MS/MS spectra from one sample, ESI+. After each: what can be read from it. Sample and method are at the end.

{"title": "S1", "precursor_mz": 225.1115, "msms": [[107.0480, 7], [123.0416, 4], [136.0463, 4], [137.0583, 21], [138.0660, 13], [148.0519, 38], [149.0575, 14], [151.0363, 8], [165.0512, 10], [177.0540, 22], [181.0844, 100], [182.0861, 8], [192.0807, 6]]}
[M+H]+ of C12H16O4; best candidate, uncertain: 3-(3,4,5-trimethoxyphenyl)propanal, COc1cc(CCC=O)cc(OC)c1OC. Class: Phenol ethers. (p = 0.54). RT = 1.6 min.
Candidates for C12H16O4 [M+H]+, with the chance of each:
0.54 3-(3,4,5-trimethoxyphenyl)propanal, COc1cc(CCC=O)cc(OC)c1OC
0.46 other

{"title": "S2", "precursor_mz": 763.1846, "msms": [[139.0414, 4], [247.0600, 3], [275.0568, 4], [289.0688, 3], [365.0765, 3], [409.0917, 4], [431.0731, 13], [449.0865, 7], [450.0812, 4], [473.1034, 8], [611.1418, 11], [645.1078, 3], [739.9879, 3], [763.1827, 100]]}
Peaks explained: 365.0765 C22H14NaO4+, 247.0600 C13H11O5+. Tentative composition C36H36NaO17+. Class: Flavonoids. (p = 0.66). RT = 1.6 min.
Candidates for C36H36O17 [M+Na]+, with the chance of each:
0.08 8-Glucopyranosylprocyanidin B2, OCC1OC(c2c(O)cc(O)c3c2OC(c2ccc(O)c(O)c2)C(O)C3c2c(O)cc(O)c3c2OC(c2ccc(O)c(O)c2)C(O)C3)C(O)C(O)C1O
0.05 6-Glucopyranosylprocyanidin B1, OCC1OC(c2c(O)cc3c(c2O)C(c2c(O)cc(O)c4c2OC(c2ccc(O)c(O)c2)C(O)C4)C(O)C(c2ccc(O)c(O)c2)O3)C(O)C(O)C1O
0.87 other

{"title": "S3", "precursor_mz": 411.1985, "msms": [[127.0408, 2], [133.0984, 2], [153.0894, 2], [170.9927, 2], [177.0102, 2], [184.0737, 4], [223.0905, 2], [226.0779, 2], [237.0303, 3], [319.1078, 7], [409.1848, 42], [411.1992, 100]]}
Ion formula C19H32NaO8+; adduct and structure open. Another ion of the same compound would help confirm this. RT = 3.5 min

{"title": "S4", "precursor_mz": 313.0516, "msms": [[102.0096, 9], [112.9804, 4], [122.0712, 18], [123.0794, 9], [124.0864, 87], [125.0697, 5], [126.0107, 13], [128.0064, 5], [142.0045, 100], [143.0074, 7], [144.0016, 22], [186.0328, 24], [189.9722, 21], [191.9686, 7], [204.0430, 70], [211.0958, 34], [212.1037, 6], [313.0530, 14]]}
Peaks explained: 142.0045 C6H5ClNO+, 124.0864 C6H10N3+. [M+H]+ of C12H13ClN4O2S; best candidate, uncertain: Cc1cc(C)nc(NS(=O)(=O)c2ccc(N)c(Cl)c2)n1. Class: Benzene and substituted derivatives. (p = 0.65). RT = 4.2 min.
Candidates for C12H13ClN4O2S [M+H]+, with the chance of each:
0.65 Cc1cc(C)nc(NS(=O)(=O)c2ccc(N)c(Cl)c2)n1
0.05 Cc1cc(C)nc(NS(=O)(=O)c2ccc(N)cc2Cl)n1
0.30 other

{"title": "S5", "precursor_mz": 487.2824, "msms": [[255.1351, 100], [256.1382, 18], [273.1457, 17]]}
Tentative composition C30H40NaO4+. (p = 0.85). RT = 6.5 min

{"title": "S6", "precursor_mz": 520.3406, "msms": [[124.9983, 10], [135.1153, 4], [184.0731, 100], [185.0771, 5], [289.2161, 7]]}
Probably LPC 18:2, C26H50NO7P, as [M+H]+. (p = 0.78). RT = 6.7 min

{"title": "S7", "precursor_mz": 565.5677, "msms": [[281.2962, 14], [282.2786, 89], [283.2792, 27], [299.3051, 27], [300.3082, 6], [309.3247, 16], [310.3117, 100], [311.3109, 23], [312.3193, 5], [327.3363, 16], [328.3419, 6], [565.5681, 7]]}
Tentative composition C36H73N2O2+. This scan alone may not settle the call. RT = 9.2 min

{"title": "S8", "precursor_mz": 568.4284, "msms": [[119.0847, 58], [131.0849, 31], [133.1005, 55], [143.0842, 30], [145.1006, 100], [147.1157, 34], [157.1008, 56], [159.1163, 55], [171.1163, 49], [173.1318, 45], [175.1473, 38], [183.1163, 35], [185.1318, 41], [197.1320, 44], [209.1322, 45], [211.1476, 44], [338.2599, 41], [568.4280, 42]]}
By mass alone: 173.1318 C13H17+, 171.1163 C13H15+, 159.1163 C12H15+, 157.1008 C12H13+, 147.1157 C11H15+, 145.1006 C11H13+, 133.1005 C10H13+, 119.0847 C9H11+. RT = 9.6 min

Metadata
Source given for the study: food metagenome
Acquired on: maXis
Material: fresh laurel
Extract: ethanol-water (19:1)
Food source: plant
Method: C18 reverse phase UHPLC, maXis Impact HD, ESI positive, LC-MS/MS
Dataset: GFOP - Food - Italy - Italy plate1
Tags: food, Italy
Accession: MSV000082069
